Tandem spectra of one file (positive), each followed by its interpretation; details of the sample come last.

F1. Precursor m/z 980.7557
- intense [50-100%]: 963.7257 [C58H100NaO9+ (loss of NH3)]
- moderate [10-50%]: 655.4888 980.7541 [C58H103NNaO9+ (precursor)]
- faint [0-10%]: 291.2312
Assignment: Ion formula probably C58H103NNaO9+. This ion alone may not settle the call. (p = 0.61). It comes off at 579 s.

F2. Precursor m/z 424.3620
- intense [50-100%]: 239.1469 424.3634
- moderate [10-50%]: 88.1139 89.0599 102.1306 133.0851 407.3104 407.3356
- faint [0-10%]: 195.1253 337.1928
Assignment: Mass differences fit NH3 to 407.3356. Small ions: 89.0599 C4H9O2+. No formula scored well. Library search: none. It comes off at 600 s.

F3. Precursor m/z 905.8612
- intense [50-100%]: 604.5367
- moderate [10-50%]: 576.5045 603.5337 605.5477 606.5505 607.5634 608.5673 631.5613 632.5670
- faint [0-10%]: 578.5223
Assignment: Ion formula probably C57H113N2O5+. This ion alone may not settle the call. It comes off at 652 s.

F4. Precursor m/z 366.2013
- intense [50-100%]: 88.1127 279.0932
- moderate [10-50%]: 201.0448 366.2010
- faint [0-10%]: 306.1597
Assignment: Small ions: 88.1127 C5H14N+. Tentative formulas, best first: C22H28N3S+ (score 0.16, explains 67%). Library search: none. It comes off at 684 s.

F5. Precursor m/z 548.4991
- intense [50-100%]: 419.3520 [C27H47O3+] 475.4140 [C31H55O3+ (loss of C4H11N)] 548.5006 [C35H66NO3+ (precursor)]
- moderate [10-50%]: 107.0491 [C7H7O+] 149.0588 [C9H9O2+] 167.0691 531.4742 [C35H63O3+ (loss of NH3)]
- faint [0-10%]: 88.1125 102.1273 163.1105
Assignment: [M+NH4]+ of C35H62O3; probably Irganox 1076, CCCCCCCCCCCCCCCCCCOC(=O)CCc1cc(C(C)(C)C)c(O)c(C(C)(C)C)c1 or a near isomer. (p = 0.86). It comes off at 685 s.
Possible structures for C35H62O3 [M+NH4]+ (probability): Irganox 1076, CCCCCCCCCCCCCCCCCCOC(=O)CCc1cc(C(C)(C)C)c(O)c(C(C)(C)C)c1 (38%); octadecyl 3-(2,3-ditert-butyl-4-hydroxyphenyl)propanoate, CCCCCCCCCCCCCCCCCCOC(=O)CCc1ccc(O)c(C(C)(C)C)c1C(C)(C)C (3%); something else (59%)

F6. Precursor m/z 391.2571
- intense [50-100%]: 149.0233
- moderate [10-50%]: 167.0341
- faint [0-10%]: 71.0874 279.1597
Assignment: Tentative formulas, best first: C22H35N2O4+ (score 0.14, explains 87%). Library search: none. It comes off at 816 s.

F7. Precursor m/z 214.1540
- intense [50-100%]: 197.1279 [C10H17N2O2+ (loss of NH3)] 214.1541 [C10H20N3O2+ (precursor)]
- moderate [10-50%]: 85.0403 [C3H5N2O+] 88.1133 113.0343 [C4H5N2O2+] 127.0361 127.0862 [C6H11N2O+ (loss of C4H9NO)] 155.0808 [C7H11N2O2+ (loss of C3H9N)] 172.9877
- faint [0-10%]: 89.1145
Assignment: Ion formula probably C10H20N3O2+. (p = 0.74). It comes off at 992 s.

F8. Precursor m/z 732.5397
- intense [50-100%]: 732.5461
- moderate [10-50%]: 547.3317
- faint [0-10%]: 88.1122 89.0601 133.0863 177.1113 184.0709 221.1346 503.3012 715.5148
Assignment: Mass differences fit NH3 to 715.5148. Small ions: 89.0601 C4H9O2+, 88.1122 C5H14N+. No formula scored well. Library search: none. It comes off at 1050 s.

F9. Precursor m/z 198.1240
- intense [50-100%]: 198.1228 [C9H16N3O2+ (precursor)]
- moderate [10-50%]: 85.0405 [C3H5N2O+] 114.0305 [C3H4N3O2+ (loss of C6H12)] 156.0770 [C6H10N3O2+ (loss of C3H6)]
- faint [0-10%]: 78.9855 84.0833 97.0399 [C4H5N2O+] 98.9738 127.0880 139.0876 [C7H11N2O+ (loss of C2H5NO)]
Assignment: Ion C9H16N3O2+, likely [M+H]+ of C9H15N3O2; structure open. (p = 0.81). It comes off at 1090 s.

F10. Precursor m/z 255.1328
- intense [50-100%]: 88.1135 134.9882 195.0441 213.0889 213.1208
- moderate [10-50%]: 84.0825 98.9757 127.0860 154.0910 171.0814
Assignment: No formula scored well. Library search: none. It comes off at 1116 s.

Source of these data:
Organism or sample type: Rattus norvegicus
Sample: sex: Male; treatment: untrained control; time: 14 week of age; strain: high capacity runner (HCR); material: plasma; method: RP LC-QTOF
Title: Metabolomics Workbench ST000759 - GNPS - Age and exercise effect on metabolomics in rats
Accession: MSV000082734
